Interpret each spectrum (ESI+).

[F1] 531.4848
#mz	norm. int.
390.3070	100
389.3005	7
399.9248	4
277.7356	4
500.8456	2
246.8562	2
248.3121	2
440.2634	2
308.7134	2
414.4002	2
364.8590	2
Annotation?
Best ion formula, uncertain: C34H63N2O2+. This scan alone may not settle the call. Some main peaks are unassigned, so the spectrum may be mixed. Eluted at 1191 s.

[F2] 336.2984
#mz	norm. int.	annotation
319.2982	100	C20H37N3+•
301.2878	64
109.1006	23	C8H13+
95.0849	18	C7H11+
97.1007	15	C7H13+
123.1160	13	C9H15+
135.1161	12	C10H15+
121.1005	10	C9H13+
149.1321	10	C11H17+
111.1162	8	C8H15+
226.2153	8	C14H28NO+
161.1312	7	C12H17+
191.1795	7	C14H23+
147.1173	7	C11H15+
142.1220	6	C8H16NO+
114.0899	6
237.2229	6
175.1482	5	C13H19+
107.0854	5	C8H11+
177.1629	5	C13H21+
254.2463	5	C16H32NO+ loss of C4H6N2
128.1061	5	C7H14NO+
207.2082	5
119.0845	5	C9H11+
314.6997	4
128.0510	4
90.8598	3
Which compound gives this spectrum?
C20H38N3O+; most likely C20H37N3O as [M+H]+. No structure assigned. This scan alone may not settle the call. Eluted at 1165 s.

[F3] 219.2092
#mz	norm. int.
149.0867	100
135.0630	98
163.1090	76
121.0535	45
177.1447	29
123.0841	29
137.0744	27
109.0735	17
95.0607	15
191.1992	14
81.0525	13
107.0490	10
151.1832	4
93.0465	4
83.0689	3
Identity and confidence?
Ion formula C16H27+; adduct and structure open. This scan alone may not settle the call. Some main peaks are unassigned, so the spectrum may be mixed. Eluted at 1187 s.

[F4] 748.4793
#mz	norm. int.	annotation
313.2363	100	C18H33O4+
201.1114	68	C10H17O4+
273.1688	66	C14H25O5+
255.1581	50	C14H23O4+
183.1009	46	C10H15O3+
129.0541	24	C6H9O3+
401.2149	24	C20H33O8+
111.0434	16	C6H7O2+
521.3644	16
513.3400	13	C28H49O8+
748.4905	11	C38H70NO13+ precursor
473.2722	11	C24H41O9+
184.0727	9
147.0648	7	C6H11O4+
101.0593	4	C5H9O2+
539.3784	4
455.2620	3
Best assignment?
C38H70NO13+; most likely C38H66O13 as [M+NH4]+. No structure assigned. Eluted at 1135 s.

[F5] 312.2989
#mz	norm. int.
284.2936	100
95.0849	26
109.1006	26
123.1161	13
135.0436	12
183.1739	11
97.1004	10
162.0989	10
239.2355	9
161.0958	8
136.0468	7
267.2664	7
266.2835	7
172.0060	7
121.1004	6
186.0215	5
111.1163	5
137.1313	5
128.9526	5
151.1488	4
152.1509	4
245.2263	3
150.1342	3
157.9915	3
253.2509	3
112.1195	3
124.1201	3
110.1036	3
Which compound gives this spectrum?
Tentative formulas, best first: C18H38N3O+ (69% of fragment height). The first would be C18H37N3O as [M+H]+. Assuming C18H38N3O+: main product ions: 239.2355 C16H31O+, 183.1739 C12H23O+, 161.0958 C11H13O+, 137.1313 C10H17+, 123.1161 C9H15+, 121.1004 C9H13+, 111.1163 C8H15+, 109.1006 C8H13+, 97.1004 C7H13+, 95.0849 C7H11+. Eluted at 1197 s.

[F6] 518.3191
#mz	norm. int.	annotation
459.2463	100	C21H41NaO7P+ loss of C3H9N
104.1065	45	C5H14NO+
518.3235	28	C24H50NNaO7P+ precursor
146.9813	3
Best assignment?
Likely the lipid LPC 16:0 (C24H50NO7P, [M+Na]+). Eluted at 1129 s.

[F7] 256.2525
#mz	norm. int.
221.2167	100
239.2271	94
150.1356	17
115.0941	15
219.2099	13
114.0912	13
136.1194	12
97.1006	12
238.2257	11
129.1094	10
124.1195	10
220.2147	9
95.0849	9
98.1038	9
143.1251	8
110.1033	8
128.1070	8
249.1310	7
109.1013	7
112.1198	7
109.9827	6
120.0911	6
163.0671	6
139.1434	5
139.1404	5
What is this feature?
Precursor loses NH3 to 239.2271, H2O + NH3 to 221.2167. Eluted at 1187 s.

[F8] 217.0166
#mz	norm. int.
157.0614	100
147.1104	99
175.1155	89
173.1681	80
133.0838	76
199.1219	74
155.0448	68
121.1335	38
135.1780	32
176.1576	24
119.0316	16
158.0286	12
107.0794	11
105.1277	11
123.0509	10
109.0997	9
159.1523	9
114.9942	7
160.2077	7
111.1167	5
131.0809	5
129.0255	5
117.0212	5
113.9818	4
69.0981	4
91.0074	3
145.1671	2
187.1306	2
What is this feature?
By mass alone: 155.0448 C6H7N2O3+. Eluted at 1103 s.

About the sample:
Source: Homo sapiens
Mass spectrometer: LTQ Orbitrap Velos
Preparation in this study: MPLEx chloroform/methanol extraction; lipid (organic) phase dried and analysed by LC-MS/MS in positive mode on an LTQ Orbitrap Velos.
Sample: method: lipidomics, positive mode; treatment: MERS-CoV delta35 mutant infection; time: 12 hours; material: Calu-3 2B4 cells
Project: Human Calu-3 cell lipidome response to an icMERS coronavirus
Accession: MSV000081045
